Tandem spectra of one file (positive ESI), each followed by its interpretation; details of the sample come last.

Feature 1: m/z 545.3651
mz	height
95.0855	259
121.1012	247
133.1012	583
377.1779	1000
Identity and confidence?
Likely CCCCCCCCCCCCOCCOCCOCCOCCOCCOCCOCC(=O)OC or a close isomer (C27H54O9, [M+Na]+). Class: Carboxylic acids and derivatives. This ion alone may not settle the call. Retention time: 20.1 min.
Fragment ions: 95.0855 C7H11+; 121.1012 C9H13+; 133.1012 C10H13+; 377.1779 C15H30NaO9+ (C12H24 lost)

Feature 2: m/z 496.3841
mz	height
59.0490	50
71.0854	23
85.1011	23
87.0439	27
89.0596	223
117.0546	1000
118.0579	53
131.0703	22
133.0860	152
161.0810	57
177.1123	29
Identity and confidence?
Likely CCCCCCCCCCCCOCCOCCOCCOCCOCCOCC(=O)OC or a close isomer (C25H50O8, [M+NH4]+). Class: Carboxylic acids and derivatives. Retention time: 20.1 min.
Fragment ions: 59.0490 C3H7O+; 89.0596 C4H9O2+; 117.0546 C5H9O3+; 133.0860 C6H13O3+; 161.0810 C7H13O4+
Chance of each structure for C25H50O8 [M+NH4]+: CCCCCCCCCCCCOCCOCCOCCOCCOCCOCC(=O)OC, p=73%; something else, p=27%

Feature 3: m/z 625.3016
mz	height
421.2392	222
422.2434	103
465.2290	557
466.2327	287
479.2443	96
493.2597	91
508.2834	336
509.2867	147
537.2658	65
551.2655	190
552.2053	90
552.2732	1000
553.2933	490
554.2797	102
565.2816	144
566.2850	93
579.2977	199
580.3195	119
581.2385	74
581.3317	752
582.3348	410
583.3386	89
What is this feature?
Likely formula C36H40N4O6 ([M+H]+, ion C36H41N4O6+). Class: Tetrapyrroles and derivatives. Retention time: 20.1 min.
Fragment ions: 421.2392 C28H29N4+; 465.2290 C29H29N4O2+ (C7H12O4 lost); 466.2327 C26H32N3O5+ (C10H9NO lost); 479.2443 C30H31N4O2+ (C6H10O4 lost); 493.2597 C31H33N4O2+ (C5H8O4 lost); 508.2834 C34H38NO3+ (C2H3N3O3 lost); 551.2655 C33H35N4O4+ (C3H6O2 lost); 552.2732 C35H38NO5+ (CH3N3O lost); 565.2816 C34H37N4O4+ (C2H4O2 lost); 579.2977 C35H39N4O4+ (CH2O2 lost); 581.2385 C33H33N4O6+ (C3H8 lost)
Chance of each structure for C36H40N4O6 [M+H]+: C=CC1=C(C)C2=NC1=CC1=NC(=CC3=C(C)C(=C(O)O)C(=N3)C(CC(=O)OCC)=C3NC(=C2)C(C)C3CCC(=O)O)C(CC)=C1C, p=8%; CCC1=C(C)C2=CC3=C(C=CO)C(C)(O)C(=CC4=NC(=CC5=NC(=CC1=N2)C(C)=C5CCC(=O)OC)C(CCC(=O)OC)=C4C)N3, p=6%; something else, p=86%

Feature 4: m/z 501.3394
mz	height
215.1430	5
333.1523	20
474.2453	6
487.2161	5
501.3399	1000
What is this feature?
Likely formula C25H50O8 ([M+Na]+, ion C25H50NaO8+). Class: Carboxylic acids and derivatives. This ion alone may not settle the call. Retention time: 20.2 min.
Fragment ions: 215.1430 C15H19O+; 333.1523 C13H26NaO8+ (C12H24 lost); 501.3399 C25H50NaO8+ precursor

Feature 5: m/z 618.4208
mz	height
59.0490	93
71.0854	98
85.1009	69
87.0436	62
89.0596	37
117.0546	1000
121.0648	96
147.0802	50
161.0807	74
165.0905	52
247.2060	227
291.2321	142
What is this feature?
Tentatively CCCCCCCCCc1ccc(OCCOCCOCCOCCOCCOCCOCCOCC(=O)OC)cc1 or a related isomer (C32H56O10, [M+NH4]+). Class: Phenol ethers. Retention time: 20.2 min.
Fragment ions: 59.0490 C3H7O+; 71.0854 C5H11+; 85.1009 C6H13+; 87.0436 C4H7O2+; 117.0546 C5H9O3+; 121.0648 C8H9O+; 147.0802 C10H11O+; 161.0807 C7H13O4+; 165.0905 C10H13O2+; 247.2060 C17H27O+; 291.2321 C19H31O2+
Chance of each structure for C32H56O10 [M+NH4]+: CCCCCCCCCc1ccc(OCCOCCOCCOCCOCCOCCOCCOCC(=O)OC)cc1, p=35%; CCCCCCCCCc1ccc(OCCOCCOCCOCCOCCOCCOCCOCCC(=O)O)cc1, p=7%; something else, p=58%

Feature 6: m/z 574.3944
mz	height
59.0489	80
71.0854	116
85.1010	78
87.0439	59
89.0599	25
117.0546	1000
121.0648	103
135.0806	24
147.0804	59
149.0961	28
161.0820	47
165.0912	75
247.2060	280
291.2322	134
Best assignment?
Tentatively CCCCCCCCCc1ccc(OCCOCCOCCOCCOCCOCCOCC(=O)OC)cc1 or a related isomer (C30H52O9, [M+NH4]+). Class: Phenol ethers. Retention time: 20.2 min.
Fragment ions: 59.0489 C3H7O+; 71.0854 C5H11+; 85.1010 C6H13+; 87.0439 C4H7O2+; 117.0546 C5H9O3+; 121.0648 C8H9O+; 147.0804 C10H11O+; 165.0912 C10H13O2+; 247.2060 C17H27O+; 291.2322 C19H31O2+
Chance of each structure for C30H52O9 [M+NH4]+: CCCCCCCCCc1ccc(OCCOCCOCCOCCOCCOCCOCC(=O)OC)cc1, p=41%; CCCCCCCCCc1ccc(OCCOCCOCCOCCOCCOCCOCCC(=O)O)cc1, p=19%; something else, p=40%

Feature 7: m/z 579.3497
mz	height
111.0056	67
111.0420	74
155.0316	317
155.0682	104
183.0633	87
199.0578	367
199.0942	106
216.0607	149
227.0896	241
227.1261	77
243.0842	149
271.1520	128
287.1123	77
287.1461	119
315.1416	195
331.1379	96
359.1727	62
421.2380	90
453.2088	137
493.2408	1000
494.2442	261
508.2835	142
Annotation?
Tentatively CCCCCCCCCc1ccc(OCCOCCOCCOCCOCCOCCOCC(=O)OC)cc1 or a related isomer (C30H52O9, [M+Na]+). This ion alone may not settle the call. Retention time: 20.2 min.
Fragment ions: 111.0056 C3H4NaO3+; 111.0420 C4H8NaO2+; 155.0316 C5H8NaO4+; 155.0682 C6H12NaO3+; 183.0633 C7H12NaO4+; 199.0578 C7H12NaO5+; 199.0942 C8H16NaO4+; 227.0896 C9H16NaO5+; 227.1261 C10H20NaO4+; 243.0842 C9H16NaO6+; 271.1520 C12H24NaO5+; 287.1123 C13H19O7+; 287.1461 C12H24NaO6+; 315.1416 C13H24NaO7+; 331.1379 C15H23O8+; 453.2088 C21H34NaO9+ (C9H18 lost); 493.2408 C24H38NaO9+ (C6H14 lost)

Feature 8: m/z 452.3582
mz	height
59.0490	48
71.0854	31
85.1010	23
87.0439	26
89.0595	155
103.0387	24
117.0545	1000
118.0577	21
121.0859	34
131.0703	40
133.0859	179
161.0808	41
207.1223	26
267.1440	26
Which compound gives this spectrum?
Tentatively CCCCCCCCCCCCOCCOCCOCCOCCOCC(=O)OC or a related isomer (C23H46O7, [M+NH4]+). Class: Carboxylic acids and derivatives. Retention time: 20.2 min.
Fragment ions: 59.0490 C3H7O+; 89.0595 C4H9O2+; 117.0545 C5H9O3+; 133.0859 C6H13O3+; 161.0808 C7H13O4+
Chance of each structure for C23H46O7 [M+NH4]+: CCCCCCCCCCCCOCCOCCOCCOCCOCC(=O)OC, p=62%; CCCCCCCCCCCCOCCOCCOCCOCCOCCC(=O)O, p=4%; something else, p=34%

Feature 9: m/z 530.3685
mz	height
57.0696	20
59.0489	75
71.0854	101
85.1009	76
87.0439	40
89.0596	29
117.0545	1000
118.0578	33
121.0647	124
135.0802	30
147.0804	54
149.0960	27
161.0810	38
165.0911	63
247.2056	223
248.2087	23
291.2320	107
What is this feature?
Tentatively CCCCCCCCCc1ccc(OCCOCCOCCOCCOCCOCC(=O)OC)cc1 or a related isomer (C28H48O8, [M+NH4]+). Retention time: 20.3 min.
Fragment ions: 59.0489 C3H7O+; 71.0854 C5H11+; 85.1009 C6H13+; 87.0439 C4H7O2+; 117.0545 C5H9O3+; 121.0647 C8H9O+; 147.0804 C10H11O+; 165.0911 C10H13O2+; 247.2056 C17H27O+; 291.2320 C19H31O2+
Chance of each structure for C28H48O8 [M+NH4]+: CCCCCCCCCc1ccc(OCCOCCOCCOCCOCCOCC(=O)OC)cc1, p=27%; CCCCCCC(C)(C)c1ccc(OCCOCCOCCOCCOCCOCC(=O)OC)cc1 (in silico), p=9%; something else, p=64%

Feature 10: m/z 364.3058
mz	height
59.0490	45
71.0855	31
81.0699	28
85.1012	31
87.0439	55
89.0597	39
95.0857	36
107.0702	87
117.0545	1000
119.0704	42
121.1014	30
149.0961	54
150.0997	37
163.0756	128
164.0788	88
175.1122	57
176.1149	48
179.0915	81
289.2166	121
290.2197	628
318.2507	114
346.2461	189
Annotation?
Likely formula C19H38O5 ([M+NH4]+, ion C19H42NO5+). Retention time: 20.4 min.

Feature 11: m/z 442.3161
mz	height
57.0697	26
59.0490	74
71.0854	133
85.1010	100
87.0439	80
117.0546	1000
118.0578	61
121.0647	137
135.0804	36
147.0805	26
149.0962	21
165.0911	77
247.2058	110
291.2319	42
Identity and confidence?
Tentatively CCCCCCCCCc1ccc(OCCOCCOCCOCC(=O)OC)cc1 or a related isomer (C24H40O6, [M+NH4]+). Retention time: 20.4 min.
Fragment ions: 59.0490 C3H7O+; 71.0854 C5H11+; 85.1010 C6H13+; 87.0439 C4H7O2+; 117.0546 C5H9O3+; 121.0647 C8H9O+; 165.0911 C10H13O2+; 247.2058 C17H27O+ (C7H17NO5 lost); 291.2319 C19H31O2+ (C5H13NO4 lost)
Chance of each structure for C24H40O6 [M+NH4]+: CCCCCCCCCc1ccc(OCCOCCOCCOCC(=O)OC)cc1, p=43%; CCCCCCC(C)(C)c1ccc(OCCOCCOCCOCC(=O)OC)cc1 (in silico), p=4%; something else, p=53%

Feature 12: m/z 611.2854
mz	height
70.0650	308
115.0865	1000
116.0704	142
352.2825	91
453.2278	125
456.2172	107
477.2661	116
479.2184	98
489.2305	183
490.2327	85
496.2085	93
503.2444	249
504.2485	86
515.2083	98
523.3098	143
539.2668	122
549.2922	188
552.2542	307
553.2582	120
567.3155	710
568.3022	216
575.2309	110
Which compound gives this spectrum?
Fragments with one fitting formula: 116.0704 C5H10NO2+, 115.0865 C5H11N2O+, 70.0650 C4H8N+. Often a marker: 70.0650 (proline immonium); isomers are possible. Formula: undetermined. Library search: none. Retention time: 20.4 min.

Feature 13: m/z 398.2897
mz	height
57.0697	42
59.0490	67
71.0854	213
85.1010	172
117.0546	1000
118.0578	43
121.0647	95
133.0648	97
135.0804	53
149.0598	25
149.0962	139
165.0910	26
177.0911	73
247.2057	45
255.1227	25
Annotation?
Tentatively methyl 2-[2-[2-(4-nonylphenoxy)ethoxy]ethoxy]acetate, CCCCCCCCCc1ccc(OCCOCCOCC(=O)OC)cc1 or a related isomer (C22H36O5, [M+NH4]+). Retention time: 20.5 min.
Fragment ions: 57.0697 C4H9+; 59.0490 C3H7O+; 71.0854 C5H11+; 85.1010 C6H13+; 117.0546 C5H9O3+; 121.0647 C8H9O+; 133.0648 C9H9O+; 135.0804 C9H11O+; 149.0962 C10H13O+; 177.0911 C11H13O2+; 247.2057 C17H27O+ (C5H13NO4 lost)

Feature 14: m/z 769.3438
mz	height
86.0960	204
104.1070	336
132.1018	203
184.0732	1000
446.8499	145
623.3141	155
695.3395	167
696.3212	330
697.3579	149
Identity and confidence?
Fragments with one fitting formula: 132.1018 C6H14NO2+, 104.1070 C5H14NO+, 86.0960 C5H12N+. Often a marker: 104.1070 (choline); isomers are possible. Formula: undetermined. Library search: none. Retention time: 20.5 min.

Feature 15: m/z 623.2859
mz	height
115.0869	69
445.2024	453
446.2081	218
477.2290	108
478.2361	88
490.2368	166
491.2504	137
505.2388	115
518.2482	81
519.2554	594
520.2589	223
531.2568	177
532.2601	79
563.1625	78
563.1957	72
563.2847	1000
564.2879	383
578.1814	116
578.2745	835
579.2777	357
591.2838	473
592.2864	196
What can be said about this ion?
Ion formula probably C36H39N4O6+. A better scan would help confirm this. Retention time: 20.5 min.

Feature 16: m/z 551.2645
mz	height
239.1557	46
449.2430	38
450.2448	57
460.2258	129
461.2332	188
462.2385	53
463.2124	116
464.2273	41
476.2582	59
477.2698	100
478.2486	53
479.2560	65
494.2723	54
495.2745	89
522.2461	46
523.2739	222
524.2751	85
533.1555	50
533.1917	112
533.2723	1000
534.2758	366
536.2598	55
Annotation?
Ion formula probably C33H35N4O4+. A better scan would help confirm this. Retention time: 20.5 min.

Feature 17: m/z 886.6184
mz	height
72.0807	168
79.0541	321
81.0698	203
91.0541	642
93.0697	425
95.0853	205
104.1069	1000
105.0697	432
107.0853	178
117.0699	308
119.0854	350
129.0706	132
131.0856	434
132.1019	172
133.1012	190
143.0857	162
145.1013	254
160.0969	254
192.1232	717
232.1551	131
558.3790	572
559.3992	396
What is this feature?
Ion formula probably C55H84NO8+. Retention time: 20.6 min.
Fragment ions: 72.0807 C4H10N+; 79.0541 C6H7+; 81.0698 C6H9+; 91.0541 C7H7+; 93.0697 C7H9+; 95.0853 C7H11+; 104.1069 C5H14NO+; 105.0697 C8H9+; 107.0853 C8H11+; 117.0699 C9H9+; 119.0854 C9H11+; 129.0706 C10H9+; 131.0856 C10H11+; 132.1019 C6H14NO2+; 133.1012 C10H13+; 143.0857 C11H11+; 145.1013 C11H13+; 160.0969 C7H14NO3+; 192.1232 C8H18NO4+; 232.1551 C11H22NO4+; 558.3790 C33H52NO6+; 559.3992 C34H55O6+

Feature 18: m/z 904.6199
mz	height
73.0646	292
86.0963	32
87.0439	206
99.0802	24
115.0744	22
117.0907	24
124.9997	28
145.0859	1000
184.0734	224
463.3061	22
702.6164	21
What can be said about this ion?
Fragments with one fitting formula: 145.0859 C7H13O3+, 87.0439 C4H7O2+, 73.0646 C4H9O+. Formula: undetermined. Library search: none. Retention time: 20.6 min.

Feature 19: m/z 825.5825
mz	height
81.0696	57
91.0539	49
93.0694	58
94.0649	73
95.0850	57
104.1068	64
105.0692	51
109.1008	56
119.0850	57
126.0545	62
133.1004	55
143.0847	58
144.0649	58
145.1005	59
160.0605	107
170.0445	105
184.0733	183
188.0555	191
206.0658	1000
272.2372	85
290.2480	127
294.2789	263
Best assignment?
Fragments with one fitting formula: 170.0445 C7H8NO4+, 160.0605 C6H10NO4+, 126.0545 C6H8NO2+, 119.0850 C9H11+, 109.1008 C8H13+, 104.1068 C5H14NO+, 94.0649 C6H8N+, 93.0694 C7H9+, 81.0696 C6H9+. Formula: undetermined. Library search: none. Retention time: 20.8 min.

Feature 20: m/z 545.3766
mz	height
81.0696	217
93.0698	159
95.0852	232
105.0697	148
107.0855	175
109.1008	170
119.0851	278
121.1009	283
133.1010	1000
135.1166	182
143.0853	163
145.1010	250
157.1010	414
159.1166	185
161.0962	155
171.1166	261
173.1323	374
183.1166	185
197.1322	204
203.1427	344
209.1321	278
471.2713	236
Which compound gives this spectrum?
Likely formula C40H48O ([M+H]+, ion C40H49O+). Class: Prenol lipids. Retention time: 20.8 min.
Fragment ions: 81.0696 C6H9+; 93.0698 C7H9+; 95.0852 C7H11+; 105.0697 C8H9+; 107.0855 C8H11+; 109.1008 C8H13+; 119.0851 C9H11+; 121.1009 C9H13+; 133.1010 C10H13+; 135.1166 C10H15+; 143.0853 C11H11+; 145.1010 C11H13+; 157.1010 C12H13+; 159.1166 C12H15+; 161.0962 C11H13O+; 171.1166 C13H15+; 173.1323 C13H17+; 183.1166 C14H15+; 197.1322 C15H17+; 203.1427 C14H19O+; 209.1321 C16H17+

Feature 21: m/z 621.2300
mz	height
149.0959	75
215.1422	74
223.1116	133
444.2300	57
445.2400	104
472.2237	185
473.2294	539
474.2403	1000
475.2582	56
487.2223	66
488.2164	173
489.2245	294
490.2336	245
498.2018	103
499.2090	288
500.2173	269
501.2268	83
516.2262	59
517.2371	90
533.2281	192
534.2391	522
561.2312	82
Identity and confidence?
Fragments with one fitting formula: 149.0959 C10H13O+. Formula: undetermined. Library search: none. Retention time: 20.9 min.

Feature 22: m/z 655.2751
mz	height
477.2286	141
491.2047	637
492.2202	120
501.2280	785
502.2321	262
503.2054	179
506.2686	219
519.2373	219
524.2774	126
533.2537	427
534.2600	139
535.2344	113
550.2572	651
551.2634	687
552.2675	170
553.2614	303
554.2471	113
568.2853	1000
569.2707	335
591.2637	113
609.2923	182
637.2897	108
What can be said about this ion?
Ion formula probably C36H39N4O8+. A better scan would help confirm this. Retention time: 20.9 min.
Fragment ions: 477.2286 C30H29N4O2+ (C6H10O6 lost); 491.2047 C27H29N3O6+•; 503.2054 C30H31O7+ (C6H8N4O lost); 506.2686 C34H36NO3+ (C2H3N3O5 lost); 524.2774 C32H36N4O3+•; 535.2344 C32H31N4O4+ (C4H8O4 lost)

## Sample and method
Source given for the study: environmental samples
Instrument: Q Exactive
Preparation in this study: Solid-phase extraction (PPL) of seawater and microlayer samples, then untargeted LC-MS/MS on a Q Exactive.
Material: total organic matter
Setting: seaspray mesocosm
Extract: solid-phase extraction (PPL)
Title: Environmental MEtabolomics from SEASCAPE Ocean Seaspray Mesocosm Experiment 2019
